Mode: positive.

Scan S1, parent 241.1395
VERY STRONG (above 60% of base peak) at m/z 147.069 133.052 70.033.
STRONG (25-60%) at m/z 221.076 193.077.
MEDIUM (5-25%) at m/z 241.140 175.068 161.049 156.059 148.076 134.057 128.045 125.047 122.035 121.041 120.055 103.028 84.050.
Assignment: Low-mass fragments fit 122.035 C5H4N3O+, 120.055 C6H6N3+. No confident formula. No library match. Observed at 124 s.

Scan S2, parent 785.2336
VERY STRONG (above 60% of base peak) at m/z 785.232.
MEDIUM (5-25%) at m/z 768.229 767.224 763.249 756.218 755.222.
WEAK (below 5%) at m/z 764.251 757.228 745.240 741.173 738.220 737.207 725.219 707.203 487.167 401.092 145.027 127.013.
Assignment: Mass differences fit H2O to 767.224, CH2O to 755.222. No confident formula. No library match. Observed at 124 s.

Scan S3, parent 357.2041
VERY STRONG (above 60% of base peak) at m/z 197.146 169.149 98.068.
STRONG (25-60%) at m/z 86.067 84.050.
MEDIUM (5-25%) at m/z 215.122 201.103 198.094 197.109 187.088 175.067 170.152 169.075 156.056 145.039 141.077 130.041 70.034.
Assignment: No confident formula. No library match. Observed at 125 s.

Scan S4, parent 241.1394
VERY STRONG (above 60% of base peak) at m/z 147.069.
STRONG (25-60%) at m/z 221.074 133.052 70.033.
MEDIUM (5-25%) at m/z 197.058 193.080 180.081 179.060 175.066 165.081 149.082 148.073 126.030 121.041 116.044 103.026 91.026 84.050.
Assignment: No confident formula. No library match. Observed at 126 s.

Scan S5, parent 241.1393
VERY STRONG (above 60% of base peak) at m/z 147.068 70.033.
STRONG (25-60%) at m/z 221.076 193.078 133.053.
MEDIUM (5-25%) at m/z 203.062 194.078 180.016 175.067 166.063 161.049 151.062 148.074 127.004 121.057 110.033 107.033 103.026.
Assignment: No confident formula. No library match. Observed at 128 s.

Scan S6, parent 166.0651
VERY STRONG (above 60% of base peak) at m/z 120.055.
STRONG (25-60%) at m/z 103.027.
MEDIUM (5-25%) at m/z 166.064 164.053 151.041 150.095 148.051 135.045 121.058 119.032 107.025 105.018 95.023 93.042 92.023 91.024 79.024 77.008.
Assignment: No confident formula. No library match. Observed at 129 s.

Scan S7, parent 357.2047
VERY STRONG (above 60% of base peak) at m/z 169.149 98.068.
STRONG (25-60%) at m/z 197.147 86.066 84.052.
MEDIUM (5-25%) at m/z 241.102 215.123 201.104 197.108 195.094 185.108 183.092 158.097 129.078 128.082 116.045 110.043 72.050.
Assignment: Low-mass fragments fit 158.097 C11H12N+. No confident formula. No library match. Observed at 129 s.

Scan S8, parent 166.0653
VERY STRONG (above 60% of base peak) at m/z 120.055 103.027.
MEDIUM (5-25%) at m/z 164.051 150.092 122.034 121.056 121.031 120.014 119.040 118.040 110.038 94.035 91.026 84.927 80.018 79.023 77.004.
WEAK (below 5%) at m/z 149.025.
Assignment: No confident formula. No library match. Observed at 131 s.

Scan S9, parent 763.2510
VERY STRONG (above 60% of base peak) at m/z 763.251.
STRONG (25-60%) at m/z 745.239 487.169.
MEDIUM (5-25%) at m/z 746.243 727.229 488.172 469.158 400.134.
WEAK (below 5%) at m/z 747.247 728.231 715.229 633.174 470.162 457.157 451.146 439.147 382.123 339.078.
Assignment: Mass differences fit H2O to 745.239, 2 H2O to 727.229. No confident formula. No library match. Observed at 134 s.

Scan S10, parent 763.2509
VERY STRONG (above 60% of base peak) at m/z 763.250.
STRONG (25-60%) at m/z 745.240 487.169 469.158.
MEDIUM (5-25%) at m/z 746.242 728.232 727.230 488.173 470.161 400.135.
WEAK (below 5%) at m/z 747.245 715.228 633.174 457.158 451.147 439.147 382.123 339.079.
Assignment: Mass differences fit H2O to 745.240, 2 H2O to 727.230, C12H20O10 to 439.147. No confident formula. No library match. Observed at 135 s.

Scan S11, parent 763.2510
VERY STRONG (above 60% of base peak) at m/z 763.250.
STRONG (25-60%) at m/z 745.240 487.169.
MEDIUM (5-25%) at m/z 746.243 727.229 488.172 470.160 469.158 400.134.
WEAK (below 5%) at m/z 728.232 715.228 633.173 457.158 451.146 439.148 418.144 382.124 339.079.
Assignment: Mass differences fit H2O to 745.240, 2 H2O to 727.229. No confident formula. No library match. Observed at 137 s.

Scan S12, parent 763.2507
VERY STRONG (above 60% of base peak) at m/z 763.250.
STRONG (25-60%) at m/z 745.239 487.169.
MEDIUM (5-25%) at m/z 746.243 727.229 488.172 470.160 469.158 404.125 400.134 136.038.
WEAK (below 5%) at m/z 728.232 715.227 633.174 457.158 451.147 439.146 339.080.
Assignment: Mass differences fit H2O to 745.239, 2 H2O to 727.229. No confident formula. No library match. Observed at 138 s.

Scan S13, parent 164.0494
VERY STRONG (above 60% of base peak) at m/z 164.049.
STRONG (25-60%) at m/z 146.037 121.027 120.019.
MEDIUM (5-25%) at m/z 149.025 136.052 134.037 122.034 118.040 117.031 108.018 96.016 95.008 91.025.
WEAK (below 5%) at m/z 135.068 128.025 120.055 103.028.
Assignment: No confident formula. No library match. Observed at 140 s.

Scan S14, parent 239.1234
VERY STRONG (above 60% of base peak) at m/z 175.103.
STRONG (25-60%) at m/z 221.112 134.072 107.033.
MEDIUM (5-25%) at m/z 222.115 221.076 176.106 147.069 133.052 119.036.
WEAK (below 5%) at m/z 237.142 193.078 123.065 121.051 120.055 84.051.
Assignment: Mass differences fit H2O to 221.112. Low-mass fragments fit 107.033 C3H7O4+. No confident formula. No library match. Observed at 142 s.

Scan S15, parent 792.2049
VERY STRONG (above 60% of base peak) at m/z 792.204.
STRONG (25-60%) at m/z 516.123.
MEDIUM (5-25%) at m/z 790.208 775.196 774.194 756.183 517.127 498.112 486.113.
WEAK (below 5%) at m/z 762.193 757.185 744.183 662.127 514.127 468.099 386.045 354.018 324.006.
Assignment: Mass differences fit H2O to 774.194, 2 H2O to 756.183. No confident formula. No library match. Observed at 143 s.

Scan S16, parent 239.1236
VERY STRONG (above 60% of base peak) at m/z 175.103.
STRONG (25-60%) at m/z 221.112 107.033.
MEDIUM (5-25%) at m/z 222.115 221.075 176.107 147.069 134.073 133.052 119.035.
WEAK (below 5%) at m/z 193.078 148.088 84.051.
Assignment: Mass differences fit H2O to 221.112. Low-mass fragments fit 107.033 C3H7O4+. No confident formula. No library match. Observed at 144 s.

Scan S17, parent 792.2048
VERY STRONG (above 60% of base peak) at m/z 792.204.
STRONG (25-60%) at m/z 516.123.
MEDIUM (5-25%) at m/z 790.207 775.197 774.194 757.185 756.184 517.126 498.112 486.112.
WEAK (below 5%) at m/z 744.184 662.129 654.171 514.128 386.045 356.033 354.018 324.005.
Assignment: Mass differences fit H2O to 774.194, 2 H2O to 756.184. No confident formula. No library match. Observed at 145 s.

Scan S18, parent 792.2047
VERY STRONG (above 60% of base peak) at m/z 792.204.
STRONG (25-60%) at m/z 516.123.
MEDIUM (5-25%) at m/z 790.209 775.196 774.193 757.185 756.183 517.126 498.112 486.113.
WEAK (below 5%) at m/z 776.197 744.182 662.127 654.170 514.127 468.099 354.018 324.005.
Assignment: Mass differences fit H2O to 774.193, 2 H2O to 756.183. No confident formula. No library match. Observed at 146 s.

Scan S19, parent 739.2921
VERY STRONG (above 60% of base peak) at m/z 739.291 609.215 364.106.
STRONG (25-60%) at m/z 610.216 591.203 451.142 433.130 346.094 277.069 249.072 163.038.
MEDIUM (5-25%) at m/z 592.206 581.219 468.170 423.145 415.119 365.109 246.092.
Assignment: Ranked ion formulas (unconfirmed): C34H47N2O16+, score 0.25. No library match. Observed at 148 s.

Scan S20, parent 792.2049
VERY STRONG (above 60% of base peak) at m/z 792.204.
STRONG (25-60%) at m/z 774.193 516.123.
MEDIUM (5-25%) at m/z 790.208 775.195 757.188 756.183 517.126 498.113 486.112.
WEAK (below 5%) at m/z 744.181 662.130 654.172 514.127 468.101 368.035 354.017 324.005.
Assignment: Mass differences fit H2O to 774.193, 2 H2O to 756.183. No confident formula. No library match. Observed at 150 s.

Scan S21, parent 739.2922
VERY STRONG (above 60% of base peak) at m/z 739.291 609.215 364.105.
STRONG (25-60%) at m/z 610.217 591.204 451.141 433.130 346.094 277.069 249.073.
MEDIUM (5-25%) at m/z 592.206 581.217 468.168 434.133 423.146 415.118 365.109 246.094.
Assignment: Ranked ion formulas (unconfirmed): C34H47N2O16+, score 0.19; C38H47N2O11S+, score 0.10. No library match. Observed at 155 s.

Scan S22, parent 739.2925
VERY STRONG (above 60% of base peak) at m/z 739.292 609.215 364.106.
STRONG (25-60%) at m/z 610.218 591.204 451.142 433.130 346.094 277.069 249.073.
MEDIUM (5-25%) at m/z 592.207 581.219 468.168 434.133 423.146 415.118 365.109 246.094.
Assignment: No confident formula. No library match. Observed at 156 s.

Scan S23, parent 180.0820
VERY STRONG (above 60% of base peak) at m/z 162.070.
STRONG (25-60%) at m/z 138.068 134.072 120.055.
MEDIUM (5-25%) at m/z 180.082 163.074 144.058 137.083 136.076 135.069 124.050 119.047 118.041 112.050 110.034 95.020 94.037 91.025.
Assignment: Mass differences fit H2O to 162.070. No confident formula. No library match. Observed at 158 s.

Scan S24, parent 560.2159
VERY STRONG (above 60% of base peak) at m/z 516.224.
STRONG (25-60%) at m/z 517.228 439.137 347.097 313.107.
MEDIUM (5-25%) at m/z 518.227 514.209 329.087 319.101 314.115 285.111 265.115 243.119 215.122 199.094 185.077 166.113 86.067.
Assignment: Mass differences fit CO2 to 516.224. No confident formula. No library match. Observed at 161 s.

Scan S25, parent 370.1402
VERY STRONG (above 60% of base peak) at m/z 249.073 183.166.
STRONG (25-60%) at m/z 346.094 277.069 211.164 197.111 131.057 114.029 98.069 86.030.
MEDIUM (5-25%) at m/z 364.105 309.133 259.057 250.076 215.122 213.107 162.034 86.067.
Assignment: No confident formula. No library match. Observed at 163 s.

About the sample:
Source: Amycolatopsis sp. AA4
Instrument: impact HD
Run details: time: 4 days; extract: 50% methanol in water; method: C18 reversed phase, positive ESI, Q-TOF (impact HD); genome: CP024894; strain: AA4; medium: ISP2 agar
Dataset: Amycolatopsis sp AA4 - small dataset
